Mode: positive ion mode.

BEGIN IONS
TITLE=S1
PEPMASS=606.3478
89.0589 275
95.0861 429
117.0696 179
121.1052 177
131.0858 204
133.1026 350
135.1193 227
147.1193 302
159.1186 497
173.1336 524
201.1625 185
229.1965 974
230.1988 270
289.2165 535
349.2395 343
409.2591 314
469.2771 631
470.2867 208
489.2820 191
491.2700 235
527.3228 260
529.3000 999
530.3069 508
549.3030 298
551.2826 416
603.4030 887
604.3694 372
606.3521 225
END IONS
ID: Ion formula probably C29H52NO12+. A better scan would help confirm this. It comes off at 360 s.

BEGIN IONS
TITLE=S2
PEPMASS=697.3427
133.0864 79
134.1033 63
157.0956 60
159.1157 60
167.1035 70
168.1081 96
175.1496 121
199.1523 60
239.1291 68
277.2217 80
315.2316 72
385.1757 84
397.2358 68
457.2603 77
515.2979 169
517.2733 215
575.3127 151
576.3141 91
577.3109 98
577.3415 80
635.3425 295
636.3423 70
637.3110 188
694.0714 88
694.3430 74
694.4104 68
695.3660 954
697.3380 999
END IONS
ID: Ion formula probably C33H54NaO14+. A better scan would help confirm this. It comes off at 360 s.

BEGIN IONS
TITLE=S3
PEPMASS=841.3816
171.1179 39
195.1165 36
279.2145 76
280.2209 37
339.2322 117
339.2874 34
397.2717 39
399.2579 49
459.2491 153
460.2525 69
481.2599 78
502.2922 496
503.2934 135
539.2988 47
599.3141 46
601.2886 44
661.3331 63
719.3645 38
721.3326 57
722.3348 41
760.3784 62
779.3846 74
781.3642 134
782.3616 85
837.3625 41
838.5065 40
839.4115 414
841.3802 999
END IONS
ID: Ion formula probably C39H62NaO18+. Another ion of the same compound would help confirm this. It comes off at 360 s.
Assigned peaks: 195.1165 C15H15+; 279.2145 C14H31O5+; 339.2322 C23H31O2+; 399.2579 C18H39O9+; 481.2599 C20H42NaO11+; 539.2988 C30H44NaO7+; 599.3141 C32H48NaO9+; 779.3846 C38H60NaO15+ (loss of CH2O3); 841.3802 C39H62NaO18+ precursor

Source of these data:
Source: Homo sapiens
Acquired on: maXis impact HD
Method: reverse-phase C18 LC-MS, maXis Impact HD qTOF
Extract: 90% ethanol-water
Material: stool (fecal swab)
Data set: American Gut Phase 1 - Metabolomics
Keywords: human, stool, fecal, metabolome
Accession: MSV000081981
